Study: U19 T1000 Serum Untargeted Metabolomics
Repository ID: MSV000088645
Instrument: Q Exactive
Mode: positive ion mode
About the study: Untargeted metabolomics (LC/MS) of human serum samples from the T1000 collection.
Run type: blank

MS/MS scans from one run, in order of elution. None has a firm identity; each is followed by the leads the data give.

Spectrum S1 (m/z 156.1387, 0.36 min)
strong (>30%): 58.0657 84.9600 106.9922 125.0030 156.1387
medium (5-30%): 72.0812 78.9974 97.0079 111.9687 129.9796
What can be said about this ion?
C9H18NO+; most likely C9H17NO as [M+H]+. No structure assigned. Much of the strong signal is not assigned to this ion.

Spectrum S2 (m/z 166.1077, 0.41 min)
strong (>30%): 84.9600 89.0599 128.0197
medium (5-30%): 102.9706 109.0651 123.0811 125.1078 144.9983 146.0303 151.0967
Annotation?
Best ion formula, uncertain: C6H16NO4+. This ion alone may not settle the call. Much of the strong signal is not assigned to this ion.

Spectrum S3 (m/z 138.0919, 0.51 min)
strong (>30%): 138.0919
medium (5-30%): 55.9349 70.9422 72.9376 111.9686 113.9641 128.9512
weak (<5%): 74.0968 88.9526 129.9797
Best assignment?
Best ion formula, uncertain: C8H12NO+. The call may need more than this one scan.

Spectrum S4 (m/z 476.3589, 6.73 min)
strong (>30%): 117.0549 [C5H9O3+]
medium (5-30%): 57.0341 [C3H5O+] 69.0704 [C5H9+] 90.9768 159.0652 [C7H11O4+] 188.9789 339.2895 [C21H39O3+] 348.9270 381.3019 [C23H41O4+ loss of C2H9NO3] 406.9730
What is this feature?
Best ion formula, uncertain: C25H50NO7+. Confidence 0.69.
Possible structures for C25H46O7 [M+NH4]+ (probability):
  [2-acetyloxy-3-(2-acetyloxyhexadecoxy)propyl] acetate, CCCCCCCCCCCCCCC(COCC(COC(C)=O)OC(C)=O)OC(C)=O: 0.17
  CCCCCCCCCCCCCCCC(CC(=O)OC(CO)COC(C)=O)OC(C)=O: 0.11
  something else: 0.72

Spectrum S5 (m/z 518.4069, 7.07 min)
strong (>30%): 97.1014 [C7H13+] 125.0965 [C8H13O+] 189.1130 [C9H17O4+] 227.1280 [C12H19O4+] 245.1391 [C12H21O5+] 313.2745 [C19H37O3+] 483.3694 [C28H51O6+ loss of H2O + NH3]
medium (5-30%): 57.0704 [C4H9+] 71.0859 [C5H11+] 83.0858 [C6H11+]
What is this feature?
Best ion formula, uncertain: C28H56NO7+.
